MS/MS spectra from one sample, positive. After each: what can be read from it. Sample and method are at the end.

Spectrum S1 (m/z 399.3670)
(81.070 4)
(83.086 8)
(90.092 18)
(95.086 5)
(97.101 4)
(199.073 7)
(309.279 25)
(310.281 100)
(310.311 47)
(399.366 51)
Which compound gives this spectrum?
Small ions: 90.092 C4H12NO+, 83.086 C6H11+. RT 607 s.

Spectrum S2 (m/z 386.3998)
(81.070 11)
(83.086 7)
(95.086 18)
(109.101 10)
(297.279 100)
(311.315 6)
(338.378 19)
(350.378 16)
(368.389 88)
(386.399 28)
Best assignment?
Ion C24H52NO2+, likely [M+H]+ of C24H51NO2; structure open. RT 597 s.
Annotated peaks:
- 81.070 = C6H9+
- 83.086 = C6H11+
- 95.086 = C7H11+
- 109.101 = C8H13+
- 338.378 = C23H48N+ loss of CH4O2
- 350.378 = C24H48N+ loss of 2 H2O
- 368.389 = C24H50NO+ loss of H2O
- 386.399 = C24H52NO2+ (precursor)

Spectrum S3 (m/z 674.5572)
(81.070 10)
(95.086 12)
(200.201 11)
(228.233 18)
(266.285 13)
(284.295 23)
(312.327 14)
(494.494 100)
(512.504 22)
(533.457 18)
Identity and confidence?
Likely the lipid HexCer 32:0;O2 (C38H75NO8, [M+H]+). RT 642 s.
Annotated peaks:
- 81.070 = C6H9+
- 95.086 = C7H11+
- 200.201 = C12H26NO+
- 228.233 = C14H30NO+
- 266.285 = C18H36N+
- 284.295 = C18H38NO+
- 312.327 = C20H42NO+
- 494.494 = C32H64NO2+
- 512.504 = C32H66NO3+

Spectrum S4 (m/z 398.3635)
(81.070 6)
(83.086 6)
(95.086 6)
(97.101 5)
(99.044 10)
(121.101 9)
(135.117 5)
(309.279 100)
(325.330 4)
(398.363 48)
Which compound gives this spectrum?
Ion C24H48NO3+, likely [M]+ of C24H48NO3; structure open. RT 621 s.
Ranked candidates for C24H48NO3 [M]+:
- 0.30 CCCCCCCCC=CCCCCCCCC(=O)OCC[N+](C)(C)CCO
- 0.70 not listed
Annotated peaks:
- 81.070 = C6H9+
- 83.086 = C6H11+
- 95.086 = C7H11+
- 97.101 = C7H13+
- 99.044 = C5H7O2+
- 121.101 = C9H13+
- 135.117 = C10H15+
- 309.279 = C20H37O2+ loss of C4H11NO
- 398.363 = C24H48NO3+ (precursor)

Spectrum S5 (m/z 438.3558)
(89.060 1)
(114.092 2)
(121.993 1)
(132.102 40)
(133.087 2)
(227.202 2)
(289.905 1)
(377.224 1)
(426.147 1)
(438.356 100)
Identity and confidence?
Ion C24H49NNaO4+, likely [M+Na]+ of C24H49NO4; structure open. RT 636 s.
Ranked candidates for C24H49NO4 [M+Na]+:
- 0.46 CCCCCCCCCCCCCCCCCC(=O)OCCN(CCO)CCO
- 0.54 not listed
Annotated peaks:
- 114.092 = C6H12NO+
- 132.102 = C6H14NO2+
- 438.356 = C24H49NNaO4+ (precursor)

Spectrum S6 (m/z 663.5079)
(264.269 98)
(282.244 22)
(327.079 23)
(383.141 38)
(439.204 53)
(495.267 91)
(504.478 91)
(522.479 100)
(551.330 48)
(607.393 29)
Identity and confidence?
Likely the lipid PE-Cer 33:1;O3 (C35H71N2O7P, [M+H]+). RT 647 s.
Annotated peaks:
- 264.269 = C18H34N+
- 282.244 = C17H32NO2+
- 504.478 = C33H62NO2+

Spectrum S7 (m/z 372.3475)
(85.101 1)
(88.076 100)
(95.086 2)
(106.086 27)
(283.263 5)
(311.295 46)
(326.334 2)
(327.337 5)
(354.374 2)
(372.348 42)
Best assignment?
Likely N,N-bis(2-hydroxyethyl)octadecanamide, CCCCCCCCCCCCCCCCCC(=O)N(CCO)CCO or a close isomer (C22H45NO3, [M+H]+). RT 631 s.
Ranked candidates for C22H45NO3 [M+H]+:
- 0.75 N,N-bis(2-hydroxyethyl)octadecanamide, CCCCCCCCCCCCCCCCCC(=O)N(CCO)CCO
- 0.25 not listed
Annotated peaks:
- 88.076 = C4H10NO+
- 106.086 = C4H12NO2+
- 283.263 = C18H35O2+ loss of C4H11NO
- 311.295 = C20H39O2+ loss of C2H7NO
- 372.348 = C22H46NO3+ (precursor)

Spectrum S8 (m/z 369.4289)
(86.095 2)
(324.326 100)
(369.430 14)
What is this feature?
Best ion formula, uncertain: C25H54N+. The selected precursor is its M+1 isotope peak. RT 626 s.

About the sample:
MS platform: Q Exactive
This injection: run type: blank
Project: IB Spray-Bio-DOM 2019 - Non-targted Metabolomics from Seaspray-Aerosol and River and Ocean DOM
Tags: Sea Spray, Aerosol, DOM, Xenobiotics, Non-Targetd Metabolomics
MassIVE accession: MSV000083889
